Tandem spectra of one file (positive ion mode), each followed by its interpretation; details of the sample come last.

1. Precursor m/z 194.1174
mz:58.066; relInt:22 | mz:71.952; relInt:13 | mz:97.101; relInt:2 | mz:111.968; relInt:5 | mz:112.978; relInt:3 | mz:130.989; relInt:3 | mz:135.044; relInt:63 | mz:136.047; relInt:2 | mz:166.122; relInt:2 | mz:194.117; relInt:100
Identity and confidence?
Losses from the precursor: C3H9N to 135.044. Main product ions: 135.044 C8H7O2+, 58.066 C3H8N+. Likely formula C11H16NO2 ([M]+, ion C11H16NO2+). Elutes at 177 s.
Chance of each structure for C11H16NO2 [M]+: (4-carboxyphenyl)methyl-trimethylazanium, C[N+](C)(C)Cc1ccc(C(=O)O)cc1: 0.48; (3-carboxyphenyl)methyl-trimethylazanium, C[N+](C)(C)Cc1cccc(C(=O)O)c1: 0.03; none of these: 0.49

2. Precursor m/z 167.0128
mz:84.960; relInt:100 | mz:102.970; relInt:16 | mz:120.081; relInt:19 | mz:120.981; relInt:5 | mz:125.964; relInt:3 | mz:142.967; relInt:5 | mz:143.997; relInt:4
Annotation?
Probably not a sample metabolite as such: calcium adduct ion, CaC5H7N2O2+. Elutes at 184 s.

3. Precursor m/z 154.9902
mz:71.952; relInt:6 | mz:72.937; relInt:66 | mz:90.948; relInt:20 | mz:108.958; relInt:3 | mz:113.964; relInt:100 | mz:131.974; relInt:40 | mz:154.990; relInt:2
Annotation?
Reads as inorganic or metal-containing ion. Elutes at 187 s.

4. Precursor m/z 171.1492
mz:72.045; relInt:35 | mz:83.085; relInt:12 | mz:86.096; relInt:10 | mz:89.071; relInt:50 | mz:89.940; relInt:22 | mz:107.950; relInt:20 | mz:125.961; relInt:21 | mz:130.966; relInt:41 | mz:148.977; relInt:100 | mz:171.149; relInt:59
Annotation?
Main product ions: 89.071 C3H9N2O+, 86.096 C5H12N+, 83.085 C6H11+, 72.045 C3H6NO+. Ion formula probably C9H19N2O+. Much of the strong signal is not assigned to this ion. Elutes at 188 s.

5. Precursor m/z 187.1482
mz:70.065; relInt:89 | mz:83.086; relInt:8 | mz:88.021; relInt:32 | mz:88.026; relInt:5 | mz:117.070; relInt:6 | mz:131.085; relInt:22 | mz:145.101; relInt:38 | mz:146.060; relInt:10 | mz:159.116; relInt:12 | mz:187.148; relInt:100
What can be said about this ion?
Losses from the precursor: C2H4 to 159.116, C3H6 to 145.101, C4H8 to 131.085. Low-mass fragments fit 159.116 C12H15+, 145.101 C11H13+, 131.085 C10H11+, 117.070 C9H9+, 83.086 C6H11+. Elutes at 189 s.

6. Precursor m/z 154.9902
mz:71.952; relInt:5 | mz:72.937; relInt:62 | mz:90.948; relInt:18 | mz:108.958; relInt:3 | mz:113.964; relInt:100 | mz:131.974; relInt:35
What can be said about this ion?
Reads as inorganic or metal-containing ion. Elutes at 174 s.

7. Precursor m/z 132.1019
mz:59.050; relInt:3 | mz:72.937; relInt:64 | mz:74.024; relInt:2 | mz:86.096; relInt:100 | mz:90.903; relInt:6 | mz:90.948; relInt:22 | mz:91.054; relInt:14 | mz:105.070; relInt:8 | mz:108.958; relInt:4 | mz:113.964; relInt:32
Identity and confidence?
Losses from the precursor: CH2O2 to 86.096. Likely formula C6H13NO2 ([M+H]+, ion C6H14NO2+). Much of the strong signal is not assigned to this ion. Elutes at 179 s.

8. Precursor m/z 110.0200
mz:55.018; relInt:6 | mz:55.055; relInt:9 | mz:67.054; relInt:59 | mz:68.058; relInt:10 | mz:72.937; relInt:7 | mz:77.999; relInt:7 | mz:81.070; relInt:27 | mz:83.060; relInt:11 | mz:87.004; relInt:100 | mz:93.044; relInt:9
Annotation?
Probably not a sample metabolite as such: magnesium adduct ion, MgC2H4N3O+. This scan alone may not settle the call. Elutes at 188 s.

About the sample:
Sample origin: Rattus
MS platform: Q Exactive
Preparation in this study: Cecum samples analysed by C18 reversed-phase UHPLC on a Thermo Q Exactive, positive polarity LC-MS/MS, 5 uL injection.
Material: cecum
Method: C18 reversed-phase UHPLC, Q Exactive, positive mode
Project: SEED - Rat Cecum
Repository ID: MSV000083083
